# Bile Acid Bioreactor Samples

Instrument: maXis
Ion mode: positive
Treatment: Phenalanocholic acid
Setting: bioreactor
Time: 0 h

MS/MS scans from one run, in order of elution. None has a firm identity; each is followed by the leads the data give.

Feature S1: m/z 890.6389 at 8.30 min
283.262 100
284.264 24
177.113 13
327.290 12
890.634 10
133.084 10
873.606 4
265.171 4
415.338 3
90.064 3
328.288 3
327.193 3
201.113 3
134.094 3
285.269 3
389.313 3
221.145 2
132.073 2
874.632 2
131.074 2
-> Peaks explained: 283.262 C18H35O2+, 177.113 C8H17O4+. [M+NH4]+ of C44H88O16; a weak lead is CCCCCCCCCCCCCCCC(=O)OCCOCCOCCOCCOCCOCCOCCOCCOCCOCCOCCOCCOCCOCCO or something close to it. (p = 0.65).
Structure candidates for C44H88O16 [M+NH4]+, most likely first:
CCCCCCCCCCCCCCCC(=O)OCCOCCOCCOCCOCCOCCOCCOCCOCCOCCOCCOCCOCCOCCO, p=0.65
something else, p=0.35

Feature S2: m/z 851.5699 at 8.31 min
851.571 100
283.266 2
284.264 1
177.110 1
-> Best ion formula, uncertain: C42H84NaO15+. This ion alone may not settle the call.

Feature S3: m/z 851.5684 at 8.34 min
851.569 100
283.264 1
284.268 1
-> [M+Na]+ of C42H84O15; a weak lead is CCCCCCCCCCCCCCCC(=O)OCCOCCOCCOCCOCCOCCOCCOCCOCCOCCOCCOCCOCCO or something close to it. This ion alone may not settle the call. (p = 0.69)

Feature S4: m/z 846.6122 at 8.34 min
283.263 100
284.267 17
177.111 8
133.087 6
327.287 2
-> Likely CCCCCCCCCCCCCCCC(=O)OCCOCCOCCOCCOCCOCCOCCOCCOCCOCCOCCOCCOCCO or a close isomer (C42H84O15, [M+NH4]+). (p = 0.72).
Structure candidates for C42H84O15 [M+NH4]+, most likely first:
CCCCCCCCCCCCCCCC(=O)OCCOCCOCCOCCOCCOCCOCCOCCOCCOCCOCCOCCOCCO, p=0.72
something else, p=0.28

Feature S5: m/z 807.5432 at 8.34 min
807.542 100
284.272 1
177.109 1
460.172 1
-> Best ion formula, uncertain: C40H80NaO14+. This ion alone may not settle the call.

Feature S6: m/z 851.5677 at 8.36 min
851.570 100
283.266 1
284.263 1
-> [M+Na]+ of C42H84O15; a weak lead is CCCCCCCCCCCCCCCC(=O)OCCOCCOCCOCCOCCOCCOCCOCCOCCOCCOCCOCCOCCO or something close to it. This ion alone may not settle the call. (p = 0.69)

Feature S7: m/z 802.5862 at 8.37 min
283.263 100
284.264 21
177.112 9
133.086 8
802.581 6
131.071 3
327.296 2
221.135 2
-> Assigned ions: 283.263 C18H35O2+, 177.112 C8H17O4+. Likely CCCCCCCCCCCCCCCC(=O)OCCOCCOCCOCCOCCOCCOCCOCCOCCOCCOCCOCCO or a close isomer (C40H80O14, [M+NH4]+). (p = 0.71).
Structure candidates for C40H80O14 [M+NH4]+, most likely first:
CCCCCCCCCCCCCCCC(=O)OCCOCCOCCOCCOCCOCCOCCOCCOCCOCCOCCOCCO, p=0.71
something else, p=0.29

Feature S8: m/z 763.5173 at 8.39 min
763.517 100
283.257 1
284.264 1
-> Best ion formula, uncertain: C38H76NaO13+. This scan alone may not settle the call.

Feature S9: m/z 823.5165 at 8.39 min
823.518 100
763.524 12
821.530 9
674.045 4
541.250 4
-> Composition C40H80KO14+; not identified further. This ion alone may not settle the call.

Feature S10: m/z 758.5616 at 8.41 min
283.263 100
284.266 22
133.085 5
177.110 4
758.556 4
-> Likely CCCCCCCCCCCCCCCC(=O)OCCOCCOCCOCCOCCOCCOCCOCCOCCOCCOCCO or a close isomer (C38H76O13, [M+NH4]+). Likely class: Fatty Acyls. (p = 0.72).
Structure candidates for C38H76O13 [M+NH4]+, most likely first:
CCCCCCCCCCCCCCCC(=O)OCCOCCOCCOCCOCCOCCOCCOCCOCCOCCOCCO, p=0.72
something else, p=0.28

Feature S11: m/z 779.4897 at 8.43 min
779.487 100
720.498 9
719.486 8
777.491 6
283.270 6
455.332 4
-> Composition C38H76KO13+; not identified further. This ion alone may not settle the call.

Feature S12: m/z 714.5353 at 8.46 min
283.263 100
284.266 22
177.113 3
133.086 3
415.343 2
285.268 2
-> Likely CCCCCCCCCCCCCCCC(=O)OCCOCCOCCOCCOCCOCCOCCOCCOCCOCCO or a close isomer (C36H72O12, [M+NH4]+). Likely class: Fatty Acyls. (p = 0.74).
Structure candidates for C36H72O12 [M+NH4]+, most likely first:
CCCCCCCCCCCCCCCC(=O)OCCOCCOCCOCCOCCOCCOCCOCCOCCOCCO, p=0.74
something else, p=0.26

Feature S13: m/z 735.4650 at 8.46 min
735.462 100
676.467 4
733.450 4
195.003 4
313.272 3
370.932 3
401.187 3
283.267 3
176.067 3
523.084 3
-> Composition C36H72KO12+; not identified further. This ion alone may not settle the call.

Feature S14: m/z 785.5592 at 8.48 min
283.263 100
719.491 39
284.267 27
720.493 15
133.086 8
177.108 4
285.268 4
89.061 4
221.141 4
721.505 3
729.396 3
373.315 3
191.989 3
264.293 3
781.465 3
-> [M+H]+ of C40H80O14; a weak lead is CCCCCCCCCCCCCCCC(=O)OCCOCCOCCOCCOCCOCCOCCOCCOCCOCCOCCOCCO or something close to it. (p = 0.63).
Structure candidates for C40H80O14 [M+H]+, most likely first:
CCCCCCCCCCCCCCCC(=O)OCCOCCOCCOCCOCCOCCOCCOCCOCCOCCOCCOCCO, p=0.63
something else, p=0.37

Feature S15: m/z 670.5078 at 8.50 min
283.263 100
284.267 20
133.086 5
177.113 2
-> Likely CCCCCCCCCCCCCCCC(=O)OCCOCCOCCOCCOCCOCCOCCOCCOCCO or a close isomer (C34H68O11, [M+NH4]+). Likely class: Fatty Acyls. (p = 0.71).
Structure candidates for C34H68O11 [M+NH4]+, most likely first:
CCCCCCCCCCCCCCCC(=O)OCCOCCOCCOCCOCCOCCOCCOCCOCCO, p=0.71
something else, p=0.29

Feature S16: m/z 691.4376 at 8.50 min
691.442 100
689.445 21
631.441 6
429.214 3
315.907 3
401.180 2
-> Composition C34H68KO11+; not identified further. This ion alone may not settle the call.
